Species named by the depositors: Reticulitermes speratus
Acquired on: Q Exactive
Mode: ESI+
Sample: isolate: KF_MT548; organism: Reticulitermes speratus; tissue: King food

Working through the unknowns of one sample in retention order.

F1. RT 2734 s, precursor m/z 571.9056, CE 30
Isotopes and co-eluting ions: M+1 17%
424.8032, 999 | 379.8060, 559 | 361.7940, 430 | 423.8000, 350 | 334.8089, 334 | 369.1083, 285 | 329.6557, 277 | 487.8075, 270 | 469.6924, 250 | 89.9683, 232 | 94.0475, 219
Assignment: Reads as inorganic or metal-containing ion.

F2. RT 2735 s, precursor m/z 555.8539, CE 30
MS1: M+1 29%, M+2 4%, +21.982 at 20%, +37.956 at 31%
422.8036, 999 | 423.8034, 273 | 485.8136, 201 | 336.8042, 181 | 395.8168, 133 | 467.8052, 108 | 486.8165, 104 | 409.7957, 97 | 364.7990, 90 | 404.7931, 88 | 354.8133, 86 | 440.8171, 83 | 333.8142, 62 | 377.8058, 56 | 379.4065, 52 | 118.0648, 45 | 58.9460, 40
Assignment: Reads as inorganic or metal-containing ion.

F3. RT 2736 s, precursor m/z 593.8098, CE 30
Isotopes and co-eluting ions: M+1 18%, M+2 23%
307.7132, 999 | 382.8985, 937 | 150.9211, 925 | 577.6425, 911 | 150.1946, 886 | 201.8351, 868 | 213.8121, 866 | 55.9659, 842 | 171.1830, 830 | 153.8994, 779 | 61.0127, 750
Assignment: Reads as inorganic or metal-containing ion.

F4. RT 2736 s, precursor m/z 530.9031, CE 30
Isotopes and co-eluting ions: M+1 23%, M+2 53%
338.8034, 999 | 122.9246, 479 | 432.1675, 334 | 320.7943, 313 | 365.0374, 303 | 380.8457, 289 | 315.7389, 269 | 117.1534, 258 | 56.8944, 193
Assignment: Reads as inorganic or metal-containing ion.

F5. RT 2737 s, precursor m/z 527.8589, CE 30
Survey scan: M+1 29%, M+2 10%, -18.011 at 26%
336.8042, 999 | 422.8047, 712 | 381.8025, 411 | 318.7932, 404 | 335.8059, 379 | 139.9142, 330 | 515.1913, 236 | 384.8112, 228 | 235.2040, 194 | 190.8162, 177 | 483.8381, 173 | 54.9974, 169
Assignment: Reads as inorganic or metal-containing ion.

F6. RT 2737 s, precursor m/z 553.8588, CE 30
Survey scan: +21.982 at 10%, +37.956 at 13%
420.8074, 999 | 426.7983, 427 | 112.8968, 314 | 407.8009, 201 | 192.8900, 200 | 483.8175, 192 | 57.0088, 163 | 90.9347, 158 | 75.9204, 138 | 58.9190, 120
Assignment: Reads as inorganic or metal-containing ion.

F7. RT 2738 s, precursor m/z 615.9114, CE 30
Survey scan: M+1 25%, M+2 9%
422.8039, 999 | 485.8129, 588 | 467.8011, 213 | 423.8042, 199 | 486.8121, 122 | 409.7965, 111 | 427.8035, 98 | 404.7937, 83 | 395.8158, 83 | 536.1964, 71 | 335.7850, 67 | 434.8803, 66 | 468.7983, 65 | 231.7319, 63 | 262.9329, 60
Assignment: Reads as inorganic or metal-containing ion.

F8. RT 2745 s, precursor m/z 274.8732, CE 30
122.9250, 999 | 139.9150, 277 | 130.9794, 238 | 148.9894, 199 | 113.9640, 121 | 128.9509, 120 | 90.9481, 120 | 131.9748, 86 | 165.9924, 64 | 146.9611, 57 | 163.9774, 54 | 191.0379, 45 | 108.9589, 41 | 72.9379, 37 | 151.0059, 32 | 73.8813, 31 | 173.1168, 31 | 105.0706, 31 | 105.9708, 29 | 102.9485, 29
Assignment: Reads as inorganic or metal-containing ion.
